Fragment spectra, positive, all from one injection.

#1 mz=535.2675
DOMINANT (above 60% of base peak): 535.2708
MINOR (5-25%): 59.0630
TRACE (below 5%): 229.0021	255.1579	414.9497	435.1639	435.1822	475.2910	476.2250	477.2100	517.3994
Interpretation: Best ion formula, uncertain: C30H40NaO7+. A better scan would help confirm this. Observed at 1.7 min.

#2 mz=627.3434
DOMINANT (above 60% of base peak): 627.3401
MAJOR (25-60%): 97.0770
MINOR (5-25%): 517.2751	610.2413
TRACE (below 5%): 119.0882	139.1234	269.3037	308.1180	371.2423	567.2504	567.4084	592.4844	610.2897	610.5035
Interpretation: Low-mass fragments fit 139.1234 C8H15N2+, 97.0770 C5H9N2+. No confident formula. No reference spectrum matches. Observed at 2.2 min.

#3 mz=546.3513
DOMINANT (above 60% of base peak): 546.3525 [C26H54NNaO7P+ (precursor)]
MAJOR (25-60%): 487.2794 [C23H45NaO7P+ loss of C3H9N]
MINOR (5-25%): 146.9816 [C2H5NaO4P+]	341.3058 [C21H41O3+]
Interpretation: Probably LPC 18:0, C26H54NO7P, as [M+Na]+. Observed at 2.2 min.

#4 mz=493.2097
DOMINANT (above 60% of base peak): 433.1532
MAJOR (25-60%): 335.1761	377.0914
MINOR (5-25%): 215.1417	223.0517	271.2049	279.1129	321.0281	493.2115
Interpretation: Tentative formulas, best first: C26H29N4O6+ (score 0.15, explains 88%). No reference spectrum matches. Observed at 2.1 min.

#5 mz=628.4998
DOMINANT (above 60% of base peak): 628.4991 [C32H70NO10+ (precursor)]
MAJOR (25-60%): 415.2550 [C18H39O10+]
MINOR (5-25%): 133.0862 [C6H13O3+]
TRACE (below 5%): 89.0608 [C4H9O2+]	177.1116 [C8H17O4+]	221.1397 [C10H21O5+]	371.2270 [C16H35O9+]	611.4733 [C32H67O10+ loss of NH3]
Interpretation: Likely formula C32H66O10 ([M+NH4]+, ion C32H70NO10+). Observed at 2.2 min.
Candidates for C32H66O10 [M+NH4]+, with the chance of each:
- CCCCCCCCCCCCCCOCCOCCOCCOCCOCCOCCOCCOCCOCCO (0.44)
- CCCCCCCCCCCCC(C)OCCOCCOCCOCCOCCOCCOCCOCCOCCO (in silico) (0.03)
- none of these (0.53)

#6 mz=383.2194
DOMINANT (above 60% of base peak): 301.2127 [C18H30NaO2+ loss of C4H2O2]
MAJOR (25-60%): 119.0861 [C9H11+]
MINOR (5-25%): 83.0515	147.0764	147.1175 [C11H15+]	159.0181	201.1283 [C14H17O+ loss of C8H15NaO3]	211.0552	283.1450	295.1988	300.1922	323.1736	325.2826	365.2944
Interpretation: Best ion formula, uncertain: C22H32NaO4+. Observed at 2.1 min.
Candidates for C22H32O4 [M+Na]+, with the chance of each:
- Gibberosene a, CC(=O)OC1c2oc(cc2C(C)C)C(C)CCC=C(C)CCC2OC21C (0.08)
- C=CC(=C)CCC1(C)C(C)CCC23C4OC(CC2C(OC(C)=O)O4)CC13 (0.08)
- none of these (0.84)

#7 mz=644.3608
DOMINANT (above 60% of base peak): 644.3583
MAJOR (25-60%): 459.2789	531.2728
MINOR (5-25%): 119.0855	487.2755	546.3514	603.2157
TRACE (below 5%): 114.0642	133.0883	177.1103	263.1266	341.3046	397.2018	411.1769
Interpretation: Low-mass fragments fit 119.0855 C9H11+. No confident formula. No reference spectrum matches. Observed at 2.2 min.

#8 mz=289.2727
DOMINANT (above 60% of base peak): 107.0715 [C4H11O3+ loss of C13H26]
MAJOR (25-60%): 89.0597	117.0492	189.1331
MINOR (5-25%): 127.9685	163.1148	177.1576	254.1498	272.1174
Interpretation: Best ion formula, uncertain: C17H37O3+. A better scan would help confirm this. Observed at 2.3 min.

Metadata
Species: Homo sapiens
Material: plasma
Treatment: peak exercise
Method: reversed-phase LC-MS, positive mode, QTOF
Clinical group: healthy control
Data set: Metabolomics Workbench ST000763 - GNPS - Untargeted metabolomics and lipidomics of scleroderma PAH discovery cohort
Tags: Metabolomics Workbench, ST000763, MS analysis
